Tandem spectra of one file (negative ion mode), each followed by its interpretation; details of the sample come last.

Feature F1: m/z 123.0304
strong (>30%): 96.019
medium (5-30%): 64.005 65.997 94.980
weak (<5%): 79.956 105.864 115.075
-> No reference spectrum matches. Formula: undetermined. Mass differences fit HCN to 96.019. It comes off at 14.1 min. CE 30.

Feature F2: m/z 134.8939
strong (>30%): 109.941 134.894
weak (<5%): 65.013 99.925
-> Reads as inorganic or metal-containing ion. It comes off at 14.1 min. CE 30.

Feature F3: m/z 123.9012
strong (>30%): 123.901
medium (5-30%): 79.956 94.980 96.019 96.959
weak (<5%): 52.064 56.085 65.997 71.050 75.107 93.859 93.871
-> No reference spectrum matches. Formula: undetermined. It comes off at 14.1 min. CE 30.

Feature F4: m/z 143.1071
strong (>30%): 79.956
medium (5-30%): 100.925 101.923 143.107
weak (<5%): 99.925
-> Reads as inorganic or metal-containing ion. The spectrum may be mixed. It comes off at 14.2 min. CE 30.

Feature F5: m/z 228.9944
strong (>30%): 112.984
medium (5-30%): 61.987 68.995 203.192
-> Tentative composition C4H3F6O4-. It comes off at 14.2 min. CE 30.
Peaks:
- 68.995 CF3-
- 112.984 C2F3O2-

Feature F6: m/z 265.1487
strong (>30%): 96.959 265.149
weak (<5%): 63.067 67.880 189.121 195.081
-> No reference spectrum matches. Formula candidates: C12H25O4S-, score 0.65. If right, neutral C12H26O4S, [M-H]-. It comes off at 14.2 min. CE 30.

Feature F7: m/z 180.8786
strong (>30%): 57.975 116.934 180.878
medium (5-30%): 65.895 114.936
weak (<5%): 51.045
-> Reads as inorganic or metal-containing ion. It comes off at 14.2 min. CE 30.

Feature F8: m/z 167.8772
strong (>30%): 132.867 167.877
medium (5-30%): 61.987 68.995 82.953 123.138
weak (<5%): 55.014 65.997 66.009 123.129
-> Reads as inorganic or metal-containing ion. The spectrum may be mixed. It comes off at 14.2 min. CE 30.

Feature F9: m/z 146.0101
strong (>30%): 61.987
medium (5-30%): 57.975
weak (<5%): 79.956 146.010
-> Reads as inorganic or metal-containing ion. It comes off at 14.2 min. CE 30.

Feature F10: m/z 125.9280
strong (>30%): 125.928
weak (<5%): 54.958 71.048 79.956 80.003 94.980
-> Reads as inorganic or metal-containing ion. It comes off at 14.2 min. CE 30.

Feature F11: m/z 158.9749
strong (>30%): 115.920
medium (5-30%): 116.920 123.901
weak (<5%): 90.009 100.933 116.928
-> Reads as inorganic or metal-containing ion. The spectrum may be mixed. It comes off at 14.2 min. CE 30.

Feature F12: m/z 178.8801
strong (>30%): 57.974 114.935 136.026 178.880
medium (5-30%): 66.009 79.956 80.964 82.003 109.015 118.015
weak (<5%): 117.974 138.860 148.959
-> Reads as inorganic or metal-containing ion. It comes off at 14.2 min. CE 30.

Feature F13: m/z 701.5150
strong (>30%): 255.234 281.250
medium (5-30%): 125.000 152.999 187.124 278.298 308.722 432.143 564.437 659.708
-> The ion is C39H74O8P-. A better scan would help confirm this. It comes off at 14.2 min. CE 30.

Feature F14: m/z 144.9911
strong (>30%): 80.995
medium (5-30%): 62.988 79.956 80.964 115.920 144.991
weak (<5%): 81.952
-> Reads as inorganic or metal-containing ion. It comes off at 14.2 min. CE 30.

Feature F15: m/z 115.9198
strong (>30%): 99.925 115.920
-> Reads as inorganic or metal-containing ion. It comes off at 14.2 min. CE 30.

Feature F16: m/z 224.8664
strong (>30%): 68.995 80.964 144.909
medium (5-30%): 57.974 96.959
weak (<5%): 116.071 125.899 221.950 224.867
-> Reads as inorganic or metal-containing ion. It comes off at 14.2 min. CE 30.

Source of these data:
Organism: Homo sapiens
Acquired on: Thermo Q Exactive Orbitrap
Run details: treatment: normoxia (control); time: 24 h; strain: 5637 bladder cancer cell line; method: negative mode, reversed phase; material: cultured cells; sample source: 5637 cells
Title: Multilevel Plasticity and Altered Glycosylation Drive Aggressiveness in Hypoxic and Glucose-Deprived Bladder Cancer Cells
